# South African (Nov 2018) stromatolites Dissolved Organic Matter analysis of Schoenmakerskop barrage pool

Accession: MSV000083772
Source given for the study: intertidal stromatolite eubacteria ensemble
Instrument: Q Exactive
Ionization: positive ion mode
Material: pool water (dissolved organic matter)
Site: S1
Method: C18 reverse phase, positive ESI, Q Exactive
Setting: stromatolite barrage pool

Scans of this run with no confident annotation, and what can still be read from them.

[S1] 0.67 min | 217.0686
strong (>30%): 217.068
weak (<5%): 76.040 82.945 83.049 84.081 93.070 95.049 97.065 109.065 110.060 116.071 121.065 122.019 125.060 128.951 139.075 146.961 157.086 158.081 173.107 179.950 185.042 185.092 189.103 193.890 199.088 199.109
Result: Likely inorganic or metal-containing ion. This scan alone may not settle the call.

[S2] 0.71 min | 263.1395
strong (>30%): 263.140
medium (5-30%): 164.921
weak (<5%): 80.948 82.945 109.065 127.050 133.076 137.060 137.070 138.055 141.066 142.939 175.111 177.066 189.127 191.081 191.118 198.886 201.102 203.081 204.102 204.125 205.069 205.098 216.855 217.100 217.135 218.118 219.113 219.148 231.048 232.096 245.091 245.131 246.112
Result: Precursor loses NH3 to 246.112. Fragments with one fitting formula: 141.066 C6H9N2O2+, 138.055 C7H8NO2+, 127.050 C5H7N2O2+. No formula scored well. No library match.

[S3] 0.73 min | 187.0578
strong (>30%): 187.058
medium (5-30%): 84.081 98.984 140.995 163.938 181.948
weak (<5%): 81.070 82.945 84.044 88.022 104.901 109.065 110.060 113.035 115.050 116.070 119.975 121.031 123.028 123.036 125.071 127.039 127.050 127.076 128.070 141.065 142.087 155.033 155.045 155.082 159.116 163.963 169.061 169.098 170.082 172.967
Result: Fragments with one fitting formula: 155.045 C6H7N2O3+, 127.050 C5H7N2O2+, 115.050 C4H7N2O2+, 113.035 C4H5N2O2+, 110.060 C6H8NO+. No formula scored well. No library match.

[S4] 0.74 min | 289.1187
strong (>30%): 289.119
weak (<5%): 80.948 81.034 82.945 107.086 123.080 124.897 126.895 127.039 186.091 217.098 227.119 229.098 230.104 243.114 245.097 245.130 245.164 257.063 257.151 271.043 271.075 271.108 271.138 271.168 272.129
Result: Precursor loses H2O to 271.108, CO2 to 245.130, CH2O2 to 243.114, C2H4O2 to 229.098. Main product ions: 271.108 C15H15N2O3+, 229.098 C13H13N2O2+. Ion formula probably C15H17N2O4+.

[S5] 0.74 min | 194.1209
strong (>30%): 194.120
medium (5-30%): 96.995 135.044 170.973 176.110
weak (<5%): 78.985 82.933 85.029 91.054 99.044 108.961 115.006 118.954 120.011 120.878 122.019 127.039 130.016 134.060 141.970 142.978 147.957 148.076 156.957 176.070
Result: Precursor loses H2O to 176.110. No formula scored well. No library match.

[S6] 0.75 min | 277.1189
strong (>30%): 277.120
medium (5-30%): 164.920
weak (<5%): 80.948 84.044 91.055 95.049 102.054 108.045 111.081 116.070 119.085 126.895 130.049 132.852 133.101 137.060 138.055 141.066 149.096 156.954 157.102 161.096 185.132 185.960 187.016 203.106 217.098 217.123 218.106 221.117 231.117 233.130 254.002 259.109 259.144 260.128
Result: Precursor loses H2O to 259.109, C2H4O2 to 217.098. Fragments with one fitting formula: 149.096 C10H13O+, 141.066 C6H9N2O2+, 138.055 C7H8NO2+, 137.060 C8H9O2+, 84.044 C4H6NO+. No formula scored well. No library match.

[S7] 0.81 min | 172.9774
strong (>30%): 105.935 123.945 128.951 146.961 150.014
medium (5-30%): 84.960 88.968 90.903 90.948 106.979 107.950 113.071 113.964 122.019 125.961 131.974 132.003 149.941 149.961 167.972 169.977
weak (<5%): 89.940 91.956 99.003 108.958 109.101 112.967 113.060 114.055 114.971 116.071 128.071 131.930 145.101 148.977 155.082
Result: Likely inorganic or metal-containing ion.

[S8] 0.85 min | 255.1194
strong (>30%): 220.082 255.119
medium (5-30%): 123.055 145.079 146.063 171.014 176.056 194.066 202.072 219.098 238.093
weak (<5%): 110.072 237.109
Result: Precursor loses NH3 to 238.093, H2O + NH3 to 220.082, 2 H2O to 219.098. Candidate ion formulas, none certain: C9H23N2O2S2+, score 0.86. The first would be C9H22N2O2S2 as [M+H]+. If C9H23N2O2S2+: main product ions: 238.093 C9H20NO2S2+, 220.082 C9H18NOS2+, 219.098 C9H19N2S2+, 194.066 C7H16NOS2+, 146.063 C6H12NOS+, 145.079 C6H13N2S+. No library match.
